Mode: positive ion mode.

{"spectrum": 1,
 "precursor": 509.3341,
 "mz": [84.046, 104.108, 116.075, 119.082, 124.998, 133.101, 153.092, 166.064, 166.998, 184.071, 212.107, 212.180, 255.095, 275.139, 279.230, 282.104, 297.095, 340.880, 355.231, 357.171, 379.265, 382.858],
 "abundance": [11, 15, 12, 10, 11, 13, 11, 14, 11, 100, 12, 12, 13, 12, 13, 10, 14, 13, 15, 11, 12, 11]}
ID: Ion formula probably C24H50N2O7P+. A better scan would help confirm this. Eluted at 6.3 min.

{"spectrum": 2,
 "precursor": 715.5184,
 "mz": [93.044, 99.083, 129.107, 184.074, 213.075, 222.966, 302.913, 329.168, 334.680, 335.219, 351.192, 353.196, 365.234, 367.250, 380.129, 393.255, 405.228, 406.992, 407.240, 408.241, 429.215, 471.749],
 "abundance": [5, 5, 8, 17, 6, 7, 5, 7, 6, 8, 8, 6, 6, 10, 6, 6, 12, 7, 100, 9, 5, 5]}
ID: Fragments with one fitting formula: 93.044 C5H5N2+. Formula: undetermined. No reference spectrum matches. Eluted at 6.3 min.

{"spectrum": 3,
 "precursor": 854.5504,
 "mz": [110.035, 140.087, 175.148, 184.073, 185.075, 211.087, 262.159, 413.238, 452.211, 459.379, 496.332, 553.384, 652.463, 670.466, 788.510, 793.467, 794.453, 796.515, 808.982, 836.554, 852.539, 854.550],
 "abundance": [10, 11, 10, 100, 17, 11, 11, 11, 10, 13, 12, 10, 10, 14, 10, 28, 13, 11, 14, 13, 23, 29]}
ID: Ion formula probably C46H81NO11P+. A better scan would help confirm this. Eluted at 9.2 min.

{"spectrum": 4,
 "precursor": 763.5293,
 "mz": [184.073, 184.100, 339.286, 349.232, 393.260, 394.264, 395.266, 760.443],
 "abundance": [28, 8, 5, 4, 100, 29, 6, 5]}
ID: Ion formula probably C42H76NaO10+. (p = 0.56). Eluted at 7.1 min.
Peaks: m/z 393.260 C21H38NaO5+; m/z 339.286 C19H40NaO3+

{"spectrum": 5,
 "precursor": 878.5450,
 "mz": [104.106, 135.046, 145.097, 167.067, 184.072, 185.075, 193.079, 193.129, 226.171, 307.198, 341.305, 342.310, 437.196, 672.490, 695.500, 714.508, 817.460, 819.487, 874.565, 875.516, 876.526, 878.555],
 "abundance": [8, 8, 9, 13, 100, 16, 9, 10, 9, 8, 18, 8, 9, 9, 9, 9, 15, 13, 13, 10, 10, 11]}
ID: Ion formula probably C46H82NNaO11P+. This ion alone may not settle the call. (p = 0.64). Eluted at 8.3 min.
Peaks: m/z 878.555 C46H82NNaO11P+ precursor; m/z 341.305 C21H41O3+; m/z 167.067 C7H12NaO3+

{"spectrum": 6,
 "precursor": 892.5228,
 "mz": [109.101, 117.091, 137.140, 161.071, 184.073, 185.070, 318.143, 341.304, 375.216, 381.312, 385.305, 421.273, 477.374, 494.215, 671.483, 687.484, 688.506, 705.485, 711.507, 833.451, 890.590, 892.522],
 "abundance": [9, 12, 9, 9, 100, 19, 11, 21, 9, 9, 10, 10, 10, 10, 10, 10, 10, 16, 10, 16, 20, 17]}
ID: Losses from the precursor: C3H9N to 833.451. Fragments with one fitting formula: 109.101 C8H13+. Formula: undetermined. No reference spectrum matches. Eluted at 8.4 min.

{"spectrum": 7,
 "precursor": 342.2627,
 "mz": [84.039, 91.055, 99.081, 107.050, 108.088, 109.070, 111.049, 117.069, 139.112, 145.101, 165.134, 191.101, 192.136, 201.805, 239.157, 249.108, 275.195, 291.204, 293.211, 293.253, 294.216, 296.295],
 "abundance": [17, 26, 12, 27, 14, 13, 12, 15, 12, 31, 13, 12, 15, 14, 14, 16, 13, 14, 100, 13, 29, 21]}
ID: Ion formula probably C19H36NO4+. Some main peaks are unassigned, so the spectrum may be mixed. Eluted at 7.7 min.

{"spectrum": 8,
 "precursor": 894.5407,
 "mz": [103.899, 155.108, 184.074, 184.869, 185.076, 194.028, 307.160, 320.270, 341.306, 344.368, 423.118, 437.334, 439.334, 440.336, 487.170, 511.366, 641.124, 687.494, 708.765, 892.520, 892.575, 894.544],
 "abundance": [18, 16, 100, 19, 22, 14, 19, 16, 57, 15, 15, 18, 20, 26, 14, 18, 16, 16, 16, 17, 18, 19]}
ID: Ion formula probably C46H82NNaO12P+. This ion alone may not settle the call. (p = 0.68). Eluted at 8.4 min.
Peaks: m/z 894.544 C46H82NNaO12P+ precursor; m/z 341.306 C21H41O3+

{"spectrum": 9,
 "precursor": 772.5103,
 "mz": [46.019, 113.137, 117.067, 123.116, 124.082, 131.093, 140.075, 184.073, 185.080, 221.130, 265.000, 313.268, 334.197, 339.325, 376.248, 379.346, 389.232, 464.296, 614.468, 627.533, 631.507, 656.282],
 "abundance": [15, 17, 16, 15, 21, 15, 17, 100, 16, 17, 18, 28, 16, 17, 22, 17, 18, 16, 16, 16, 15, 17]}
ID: Tentatively the lipid PS 35:3 (C41H74NO10P, [M+H]+). (p = 0.58). Eluted at 9.5 min.
Peaks: m/z 631.507 C36H72O6P+; m/z 614.468 C38H65NO3P+; m/z 389.232 C23H33O5+; m/z 376.248 C22H34NO4+; m/z 339.325 C22H43O2+; m/z 221.130 C10H22O3P+

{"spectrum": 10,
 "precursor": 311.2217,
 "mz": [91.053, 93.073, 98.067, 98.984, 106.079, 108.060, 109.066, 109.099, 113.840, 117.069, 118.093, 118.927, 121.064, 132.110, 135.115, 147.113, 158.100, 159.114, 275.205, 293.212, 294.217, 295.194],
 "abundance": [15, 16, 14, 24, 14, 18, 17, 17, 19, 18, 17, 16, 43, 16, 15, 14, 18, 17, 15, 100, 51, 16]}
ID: Ion formula C18H31O4+; adduct and structure open. Some main peaks are unassigned, so the spectrum may be mixed. Eluted at 6.7 min.

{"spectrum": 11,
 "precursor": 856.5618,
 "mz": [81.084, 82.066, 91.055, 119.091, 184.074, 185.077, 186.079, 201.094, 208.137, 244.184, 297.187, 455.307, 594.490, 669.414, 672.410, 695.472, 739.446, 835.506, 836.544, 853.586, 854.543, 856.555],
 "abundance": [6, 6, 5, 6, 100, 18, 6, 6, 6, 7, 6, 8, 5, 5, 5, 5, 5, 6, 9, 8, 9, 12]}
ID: Fragments with one fitting formula: 91.055 C7H7+, 82.066 C5H8N+. Formula: undetermined. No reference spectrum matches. Eluted at 7.9 min.

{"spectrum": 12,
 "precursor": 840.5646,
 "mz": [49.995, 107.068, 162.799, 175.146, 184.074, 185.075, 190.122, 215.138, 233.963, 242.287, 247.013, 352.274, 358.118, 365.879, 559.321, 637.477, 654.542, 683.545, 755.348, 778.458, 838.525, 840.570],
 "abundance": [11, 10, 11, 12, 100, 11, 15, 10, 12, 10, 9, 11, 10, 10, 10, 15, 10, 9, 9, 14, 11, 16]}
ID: Ion formula probably C46H81NO10P+. The selected precursor is its M+2 isotope peak. (p = 0.58). Eluted at 9.6 min.

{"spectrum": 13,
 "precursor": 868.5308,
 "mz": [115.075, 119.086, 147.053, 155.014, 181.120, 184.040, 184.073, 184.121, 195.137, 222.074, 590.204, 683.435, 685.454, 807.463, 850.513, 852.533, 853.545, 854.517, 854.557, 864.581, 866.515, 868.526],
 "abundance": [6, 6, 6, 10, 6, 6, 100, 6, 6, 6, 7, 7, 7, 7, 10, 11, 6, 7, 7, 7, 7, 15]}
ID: Ion formula probably C46H79NO12P+. A better scan would help confirm this. (p = 0.77). Eluted at 8.3 min.
Peaks: m/z 868.526 C46H79NO12P+ precursor; m/z 854.517 C45H77NO12P+ (loss of CH2); m/z 195.137 C12H19O2+; m/z 184.040 C11H6NO2+; m/z 119.086 C9H11+; m/z 115.075 C6H11O2+
Chance of each structure for C46H78NO12P [M+H]+: CCC=CCC=CCC=CCC=CCCCCC(=O)OCC(COP(=O)([O-])OCC[N+](C)(C)C)OC(=O)CCCC=CCC1C(O)CC(O)OC1C=CC(O)CCCCC (0.09); CCC=CCC=CCC=CCC=CCCCCC(=O)OC(COC(=O)CCCC=CCC1C(O)CC(O)OC1C=CC(O)CCCCC)COP(=O)([O-])OCC[N+](C)(C)C (0.09); CCCCCC(O)C=CC=CC=CC=CC(O)C(O)CCCC(=O)OC(COC(=O)CCCCCCCCc1oc(CCC)c(C)c1C)COP(=O)([O-])OCC[N+](C)(C)C (0.04); CCCCCC(O)C=CC=CC=CC=CC(O)C(O)CCCC(=O)OCC(COP(=O)([O-])OCC[N+](C)(C)C)OC(=O)CCCCCCCCc1oc(CCC)c(C)c1C (0.03); CCC=CCC=CCC=CCC=CCCCCC(=O)OCC(COP(=O)([O-])OCC[N+](C)(C)C)OC(=O)CCCCC(=O)CC1C(O)CC(O)C1C=CC(O)CCCCC (0.03); other (0.72)

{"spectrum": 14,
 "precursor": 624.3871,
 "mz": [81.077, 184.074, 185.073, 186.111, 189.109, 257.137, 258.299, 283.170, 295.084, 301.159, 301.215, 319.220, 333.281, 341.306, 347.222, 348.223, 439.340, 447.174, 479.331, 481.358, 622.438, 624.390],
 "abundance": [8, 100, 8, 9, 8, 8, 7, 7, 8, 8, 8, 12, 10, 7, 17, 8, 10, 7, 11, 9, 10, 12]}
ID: Ion formula probably C30H59NO10P+. (p = 0.78). Eluted at 7.7 min.
Peaks: m/z 624.390 C30H59NO10P+ precursor; m/z 479.331 C28H48O4P+; m/z 439.340 C26H47O5+; m/z 341.306 C21H41O3+; m/z 301.215 C20H29O2+; m/z 301.159 C22H21O+; m/z 283.170 C19H23O2+; m/z 257.137 C13H21O5+

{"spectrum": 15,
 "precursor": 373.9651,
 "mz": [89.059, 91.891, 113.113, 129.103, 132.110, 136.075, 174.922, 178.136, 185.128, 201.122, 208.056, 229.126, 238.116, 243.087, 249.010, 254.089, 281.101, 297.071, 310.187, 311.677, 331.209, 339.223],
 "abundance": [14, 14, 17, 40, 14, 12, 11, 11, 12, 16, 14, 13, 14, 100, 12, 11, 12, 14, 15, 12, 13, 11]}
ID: Fragments with one fitting formula: 129.103 C6H13N2O+, 89.059 C4H9O2+. Formula: undetermined. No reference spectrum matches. Eluted at 3.3 min.

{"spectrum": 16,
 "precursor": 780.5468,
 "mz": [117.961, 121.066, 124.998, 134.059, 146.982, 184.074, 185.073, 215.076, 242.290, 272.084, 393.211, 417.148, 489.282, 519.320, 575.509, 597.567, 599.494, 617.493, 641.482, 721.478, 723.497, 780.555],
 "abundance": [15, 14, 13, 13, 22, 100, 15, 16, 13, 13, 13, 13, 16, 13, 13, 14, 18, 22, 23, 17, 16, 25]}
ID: Ion formula probably C42H80NNaO8P+. This ion alone may not settle the call. Eluted at 9.1 min.

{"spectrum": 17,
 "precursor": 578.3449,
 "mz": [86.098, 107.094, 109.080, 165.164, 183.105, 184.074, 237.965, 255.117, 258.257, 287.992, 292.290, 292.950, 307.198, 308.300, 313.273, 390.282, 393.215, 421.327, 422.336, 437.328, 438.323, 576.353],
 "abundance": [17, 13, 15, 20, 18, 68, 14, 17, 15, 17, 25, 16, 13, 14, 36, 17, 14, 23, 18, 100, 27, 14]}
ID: Ion formula probably C28H53NO9P+. (p = 0.84). Eluted at 7.3 min.
Peaks: m/z 438.323 C25H44NO5+; m/z 437.328 C26H45O5+; m/z 422.336 C26H46O4+•; m/z 313.273 C19H37O3+; m/z 255.117 C20H15+; m/z 183.105 C13H13N+•; m/z 165.164 C12H21+

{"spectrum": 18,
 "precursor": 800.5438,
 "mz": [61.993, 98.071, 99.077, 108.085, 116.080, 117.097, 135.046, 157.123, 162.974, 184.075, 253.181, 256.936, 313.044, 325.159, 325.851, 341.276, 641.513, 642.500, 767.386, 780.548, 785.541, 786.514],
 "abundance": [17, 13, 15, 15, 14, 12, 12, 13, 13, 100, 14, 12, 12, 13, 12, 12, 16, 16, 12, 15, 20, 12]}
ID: Ion formula probably C43H79NO10P+. Eluted at 9.8 min.

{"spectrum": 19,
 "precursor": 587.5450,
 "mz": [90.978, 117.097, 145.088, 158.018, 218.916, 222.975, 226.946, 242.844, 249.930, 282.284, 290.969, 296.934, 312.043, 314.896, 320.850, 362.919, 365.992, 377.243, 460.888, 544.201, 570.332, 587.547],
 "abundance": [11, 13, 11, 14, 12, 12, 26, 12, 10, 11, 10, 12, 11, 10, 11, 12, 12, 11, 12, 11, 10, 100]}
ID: Reads as inorganic or metal-containing ion. (p = 0.65). Eluted at 12.8 min.

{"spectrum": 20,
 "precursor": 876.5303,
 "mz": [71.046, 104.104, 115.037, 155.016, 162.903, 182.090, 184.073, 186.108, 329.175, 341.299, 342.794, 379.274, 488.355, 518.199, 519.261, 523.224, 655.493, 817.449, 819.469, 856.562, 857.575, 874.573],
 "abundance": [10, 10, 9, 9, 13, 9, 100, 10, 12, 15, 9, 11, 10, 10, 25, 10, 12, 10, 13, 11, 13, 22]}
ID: Ion formula probably C46H80NNaO11P+. This ion alone may not settle the call. (p = 0.72). Eluted at 8.7 min.
Peaks: m/z 819.469 C42H71NNaO11P+•; m/z 488.355 C24H51NNaO7+; m/z 329.175 C20H25O4+; m/z 115.037 C3H8NaO3+

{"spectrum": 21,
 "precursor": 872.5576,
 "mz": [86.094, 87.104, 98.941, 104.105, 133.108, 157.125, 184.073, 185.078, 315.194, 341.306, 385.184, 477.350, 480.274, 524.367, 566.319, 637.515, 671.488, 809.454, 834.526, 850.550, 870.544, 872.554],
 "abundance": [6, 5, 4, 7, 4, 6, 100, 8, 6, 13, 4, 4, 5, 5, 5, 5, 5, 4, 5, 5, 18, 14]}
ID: Ion formula probably C46H83NO12P+. A better scan would help confirm this. (p = 0.85). Eluted at 8.3 min.
Peaks: m/z 480.274 C22H43NO8P+; m/z 385.184 C19H29O8+; m/z 341.306 C21H41O3+

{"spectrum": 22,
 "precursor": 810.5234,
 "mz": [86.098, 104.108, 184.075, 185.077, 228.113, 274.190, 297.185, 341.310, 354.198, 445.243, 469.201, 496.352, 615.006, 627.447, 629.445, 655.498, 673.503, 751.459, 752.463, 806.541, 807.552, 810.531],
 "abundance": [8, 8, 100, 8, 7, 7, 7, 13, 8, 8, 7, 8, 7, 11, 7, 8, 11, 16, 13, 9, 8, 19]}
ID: Ion formula probably C44H77NO10P+. A better scan would help confirm this. (p = 0.77). Eluted at 9.4 min.
Peaks: m/z 810.531 C44H77NO10P+ precursor; m/z 752.463 C41H69O10P+•; m/z 751.459 C41H68O10P+ (loss of C3H9N); m/z 469.201 C23H34O8P+; m/z 341.310 C24H39N+•; m/z 297.185 C20H25O2+; m/z 104.108 C5H14NO+

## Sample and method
Organism or sample type: Mus musculus
Mass spectrometer: maXis
Study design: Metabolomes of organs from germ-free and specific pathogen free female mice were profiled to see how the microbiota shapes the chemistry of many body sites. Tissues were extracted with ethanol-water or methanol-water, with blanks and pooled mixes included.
Sex: female
Method: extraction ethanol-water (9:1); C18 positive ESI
Genotype: specific pathogen free
Extract: ethanol-water (9:1)
Health: healthy
Data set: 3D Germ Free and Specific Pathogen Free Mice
